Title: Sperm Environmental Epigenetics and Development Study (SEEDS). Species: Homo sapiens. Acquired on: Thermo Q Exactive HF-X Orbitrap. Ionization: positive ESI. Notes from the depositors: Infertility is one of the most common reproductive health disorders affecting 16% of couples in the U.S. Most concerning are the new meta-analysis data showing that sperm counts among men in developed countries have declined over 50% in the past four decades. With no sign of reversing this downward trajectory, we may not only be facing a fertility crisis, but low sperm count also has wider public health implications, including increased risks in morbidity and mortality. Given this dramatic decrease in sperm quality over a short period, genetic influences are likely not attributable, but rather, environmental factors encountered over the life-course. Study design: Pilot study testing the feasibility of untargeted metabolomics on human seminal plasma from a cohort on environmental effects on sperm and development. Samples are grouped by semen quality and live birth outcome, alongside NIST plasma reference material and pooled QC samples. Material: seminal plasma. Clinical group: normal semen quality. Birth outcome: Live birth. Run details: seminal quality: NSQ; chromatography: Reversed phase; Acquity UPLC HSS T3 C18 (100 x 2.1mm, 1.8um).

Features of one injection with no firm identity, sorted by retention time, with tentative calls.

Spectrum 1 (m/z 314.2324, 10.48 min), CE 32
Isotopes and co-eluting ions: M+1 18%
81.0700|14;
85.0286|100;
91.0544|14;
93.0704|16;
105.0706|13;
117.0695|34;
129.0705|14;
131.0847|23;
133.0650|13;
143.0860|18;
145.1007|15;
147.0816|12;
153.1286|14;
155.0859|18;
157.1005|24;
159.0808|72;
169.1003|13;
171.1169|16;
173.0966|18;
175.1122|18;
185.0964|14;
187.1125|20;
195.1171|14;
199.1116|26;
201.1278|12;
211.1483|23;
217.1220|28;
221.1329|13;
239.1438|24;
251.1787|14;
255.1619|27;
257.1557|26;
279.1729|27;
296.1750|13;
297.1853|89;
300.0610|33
Composition C17H32NO4+; not identified further.

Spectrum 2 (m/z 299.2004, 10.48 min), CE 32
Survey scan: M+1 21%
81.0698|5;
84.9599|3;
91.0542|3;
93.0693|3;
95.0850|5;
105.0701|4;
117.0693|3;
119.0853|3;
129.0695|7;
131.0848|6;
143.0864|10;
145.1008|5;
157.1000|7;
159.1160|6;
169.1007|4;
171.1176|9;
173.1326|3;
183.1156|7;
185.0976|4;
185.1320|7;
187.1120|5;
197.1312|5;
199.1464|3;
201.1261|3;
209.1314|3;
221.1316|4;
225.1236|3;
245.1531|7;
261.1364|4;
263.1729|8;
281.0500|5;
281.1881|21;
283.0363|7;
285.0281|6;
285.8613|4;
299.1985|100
Low-mass fragments fit 173.1326 C13H17+, 169.1007 C13H13+, 145.1008 C11H13+, 129.0695 C10H9+, 119.0853 C9H11+, 105.0701 C8H9+, 95.0850 C7H11+, 91.0542 C7H7+, 81.0698 C6H9+.

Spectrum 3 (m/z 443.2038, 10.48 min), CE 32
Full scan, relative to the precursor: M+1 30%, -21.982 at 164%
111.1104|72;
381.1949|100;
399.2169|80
Best ion formula, uncertain: C23H32NaO7+. A better scan would help confirm this.

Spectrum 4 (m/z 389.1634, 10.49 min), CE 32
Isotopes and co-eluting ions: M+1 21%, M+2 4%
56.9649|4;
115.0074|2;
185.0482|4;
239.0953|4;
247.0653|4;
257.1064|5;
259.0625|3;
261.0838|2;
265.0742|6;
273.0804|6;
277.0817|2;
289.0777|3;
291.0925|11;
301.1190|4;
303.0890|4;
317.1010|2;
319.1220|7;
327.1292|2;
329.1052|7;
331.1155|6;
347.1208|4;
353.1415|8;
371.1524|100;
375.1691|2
Reads as metal adduct ion.

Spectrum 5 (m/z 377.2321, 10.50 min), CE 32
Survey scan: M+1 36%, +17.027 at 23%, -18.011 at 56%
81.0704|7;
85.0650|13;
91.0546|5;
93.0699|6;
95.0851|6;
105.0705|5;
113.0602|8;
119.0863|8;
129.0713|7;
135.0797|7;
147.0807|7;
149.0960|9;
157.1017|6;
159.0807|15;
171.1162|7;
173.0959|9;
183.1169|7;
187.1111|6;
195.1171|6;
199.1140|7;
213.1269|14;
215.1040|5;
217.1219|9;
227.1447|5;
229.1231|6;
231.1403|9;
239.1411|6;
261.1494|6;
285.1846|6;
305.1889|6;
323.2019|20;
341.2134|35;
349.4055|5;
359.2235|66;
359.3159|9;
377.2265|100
Low-mass fragments fit 157.1017 C12H13+, 149.0960 C10H13O+, 113.0602 C6H9O2+, 105.0705 C8H9+, 95.0851 C7H11+, 93.0699 C7H9+, 91.0546 C7H7+, 85.0650 C5H9O+, 81.0704 C6H9+.

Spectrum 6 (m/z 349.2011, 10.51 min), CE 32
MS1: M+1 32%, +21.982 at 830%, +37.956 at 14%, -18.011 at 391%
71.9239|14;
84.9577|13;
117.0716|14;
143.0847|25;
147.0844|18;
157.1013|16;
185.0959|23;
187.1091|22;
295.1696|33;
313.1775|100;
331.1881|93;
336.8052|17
Best ion formula, uncertain: C20H29O5+.

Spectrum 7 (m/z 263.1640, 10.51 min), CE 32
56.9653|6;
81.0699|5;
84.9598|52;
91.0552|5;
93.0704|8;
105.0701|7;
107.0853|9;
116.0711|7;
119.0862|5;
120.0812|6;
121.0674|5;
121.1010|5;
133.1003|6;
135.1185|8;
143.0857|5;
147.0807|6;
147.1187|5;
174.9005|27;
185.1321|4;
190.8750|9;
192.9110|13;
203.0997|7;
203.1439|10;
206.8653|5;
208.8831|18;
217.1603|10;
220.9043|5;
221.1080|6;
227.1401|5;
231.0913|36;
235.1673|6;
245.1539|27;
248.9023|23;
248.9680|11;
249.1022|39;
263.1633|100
Mass differences fit H2O to 245.1539. Low-mass fragments fit 143.0857 C11H11+, 121.1010 C9H13+, 119.0862 C9H11+, 107.0853 C8H11+, 105.0701 C8H9+, 93.0704 C7H9+, 81.0699 C6H9+. The spectrum may be mixed.

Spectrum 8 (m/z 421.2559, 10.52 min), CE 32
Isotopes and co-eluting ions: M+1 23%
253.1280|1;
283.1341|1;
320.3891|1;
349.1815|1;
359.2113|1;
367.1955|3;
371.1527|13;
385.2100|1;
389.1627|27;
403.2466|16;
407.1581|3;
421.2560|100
Best ion formula, uncertain: C22H38NaO6+. A better scan would help confirm this.

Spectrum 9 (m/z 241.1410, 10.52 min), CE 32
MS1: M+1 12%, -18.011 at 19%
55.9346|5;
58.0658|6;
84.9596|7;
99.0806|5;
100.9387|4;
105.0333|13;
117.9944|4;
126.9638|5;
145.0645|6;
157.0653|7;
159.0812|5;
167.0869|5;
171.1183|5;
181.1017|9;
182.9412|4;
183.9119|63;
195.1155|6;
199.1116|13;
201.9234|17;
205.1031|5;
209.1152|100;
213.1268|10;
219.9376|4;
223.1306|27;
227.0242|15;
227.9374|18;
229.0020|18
Mass differences fit H2O to 223.1306, CH4O to 209.1152.

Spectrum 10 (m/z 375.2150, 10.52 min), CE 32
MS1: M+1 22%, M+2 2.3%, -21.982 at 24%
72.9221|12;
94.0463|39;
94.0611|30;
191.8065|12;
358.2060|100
Composition C20H32NaO5+; not identified further. A better scan would help confirm this. Some main peaks are unassigned, so the spectrum may be mixed.

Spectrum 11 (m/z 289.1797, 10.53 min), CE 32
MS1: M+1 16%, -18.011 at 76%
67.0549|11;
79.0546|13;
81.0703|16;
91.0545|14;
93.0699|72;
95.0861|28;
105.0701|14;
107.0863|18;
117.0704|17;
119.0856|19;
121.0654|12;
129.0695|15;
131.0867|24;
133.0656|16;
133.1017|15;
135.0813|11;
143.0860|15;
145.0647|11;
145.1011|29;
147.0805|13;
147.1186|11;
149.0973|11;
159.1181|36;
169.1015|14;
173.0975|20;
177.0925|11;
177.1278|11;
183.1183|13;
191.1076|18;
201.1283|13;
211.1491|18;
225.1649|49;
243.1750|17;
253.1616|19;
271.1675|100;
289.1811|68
Composition C18H25O3+; not identified further.
Assigned peaks: 67.0549: C5H7+; 79.0546: C6H7+; 81.0703: C6H9+; 91.0545: C7H7+; 93.0699: C7H9+; 95.0861: C7H11+; 105.0701: C8H9+; 107.0863: C8H11+; 117.0704: C9H9+; 119.0856: C9H11+; 121.0654: C8H9O+; 129.0695: C10H9+; 133.0656: C9H9O+; 133.1017: C10H13+; 135.0813: C9H11O+; 143.0860: C11H11+; 145.0647: C10H9O+; 145.1011: C11H13+; 147.0805: C10H11O+; 169.1015: C13H13+; 177.1278: C12H17O+; 191.1076: C12H15O2+ (C6H10O lost); 201.1283: C14H17O+ (C4H8O2 lost); 211.1491: C16H19+ (C2H6O3 lost); 225.1649: C17H21+ (CH2O2 + H2O lost); 243.1750: C17H23O+ (CH2O2 lost); 289.1811: C18H25O3+ precursor

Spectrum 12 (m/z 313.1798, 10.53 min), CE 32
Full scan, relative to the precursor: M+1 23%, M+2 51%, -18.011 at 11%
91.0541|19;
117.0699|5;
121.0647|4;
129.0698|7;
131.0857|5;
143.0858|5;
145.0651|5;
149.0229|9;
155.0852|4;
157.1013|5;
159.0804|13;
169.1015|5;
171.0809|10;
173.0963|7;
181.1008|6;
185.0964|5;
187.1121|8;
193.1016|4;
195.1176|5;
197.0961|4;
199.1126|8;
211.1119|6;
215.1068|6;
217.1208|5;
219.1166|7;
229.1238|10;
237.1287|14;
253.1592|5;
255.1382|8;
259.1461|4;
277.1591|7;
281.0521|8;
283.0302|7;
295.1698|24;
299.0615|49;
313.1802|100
Mass differences fit H2O to 295.1698, 2 H2O to 277.1591, C2H4O2 to 253.1592. Low-mass fragments fit 169.1015 C13H13+, 157.1013 C12H13+, 155.0852 C12H11+, 143.0858 C11H11+, 131.0857 C10H11+, 129.0698 C10H9+, 121.0647 C8H9O+, 117.0699 C9H9+, 91.0541 C7H7+.

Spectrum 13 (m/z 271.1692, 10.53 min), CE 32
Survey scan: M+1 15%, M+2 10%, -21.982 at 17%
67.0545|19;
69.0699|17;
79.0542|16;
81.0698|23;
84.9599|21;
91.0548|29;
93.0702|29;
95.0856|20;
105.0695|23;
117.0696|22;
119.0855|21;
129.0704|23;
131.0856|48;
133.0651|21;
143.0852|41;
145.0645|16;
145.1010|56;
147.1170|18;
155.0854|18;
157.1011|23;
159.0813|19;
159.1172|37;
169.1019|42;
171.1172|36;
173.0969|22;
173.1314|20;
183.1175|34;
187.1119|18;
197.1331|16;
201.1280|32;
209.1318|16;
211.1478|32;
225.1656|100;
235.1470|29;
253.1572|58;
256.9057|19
Mass differences fit C2H4O2 to 211.1478. Low-mass fragments fit 171.1172 C13H15+, 169.1019 C13H13+, 159.1172 C12H15+, 157.1011 C12H13+, 155.0854 C12H11+, 147.1170 C11H15+, 145.1010 C11H13+, 143.0852 C11H11+, 131.0856 C10H11+, 129.0704 C10H9+, 119.0855 C9H11+, 117.0696 C9H9+, 105.0695 C8H9+, 95.0856 C7H11+, 93.0702 C7H9+, 91.0548 C7H7+, 81.0698 C6H9+, 79.0542 C6H7+, 69.0699 C5H9+, 67.0545 C5H7+.

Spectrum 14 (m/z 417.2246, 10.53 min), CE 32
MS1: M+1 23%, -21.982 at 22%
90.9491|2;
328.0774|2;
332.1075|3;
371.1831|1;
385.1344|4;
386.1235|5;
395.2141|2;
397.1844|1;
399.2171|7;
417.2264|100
Best ion formula, uncertain: C22H34NaO6+. A better scan would help confirm this.

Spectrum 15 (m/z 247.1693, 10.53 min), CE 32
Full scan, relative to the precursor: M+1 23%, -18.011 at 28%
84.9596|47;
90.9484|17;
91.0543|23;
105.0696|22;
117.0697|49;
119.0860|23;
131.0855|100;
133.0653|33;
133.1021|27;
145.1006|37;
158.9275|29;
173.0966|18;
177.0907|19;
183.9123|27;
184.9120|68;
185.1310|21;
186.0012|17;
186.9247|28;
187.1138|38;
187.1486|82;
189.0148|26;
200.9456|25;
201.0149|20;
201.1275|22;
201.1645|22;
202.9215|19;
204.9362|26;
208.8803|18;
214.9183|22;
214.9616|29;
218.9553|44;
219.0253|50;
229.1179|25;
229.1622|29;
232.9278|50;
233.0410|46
Mass differences fit CH2O2 to 201.1645, C2H6O to 201.1275, C2H4O2 to 187.1486. Low-mass fragments fit 131.0855 C10H11+, 119.0860 C9H11+, 117.0697 C9H9+, 105.0696 C8H9+, 91.0543 C7H7+.

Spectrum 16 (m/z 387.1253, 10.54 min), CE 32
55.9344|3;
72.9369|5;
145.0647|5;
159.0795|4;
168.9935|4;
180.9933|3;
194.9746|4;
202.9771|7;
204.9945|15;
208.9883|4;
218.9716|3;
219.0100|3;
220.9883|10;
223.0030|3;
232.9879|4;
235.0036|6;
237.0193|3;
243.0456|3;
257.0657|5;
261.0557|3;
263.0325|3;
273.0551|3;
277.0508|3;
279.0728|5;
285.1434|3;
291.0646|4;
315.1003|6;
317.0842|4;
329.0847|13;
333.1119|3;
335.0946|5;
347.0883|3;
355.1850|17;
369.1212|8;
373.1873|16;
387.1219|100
Reads as iron adduct ion (FeC12H31N2O6S+). The spectrum may be mixed.
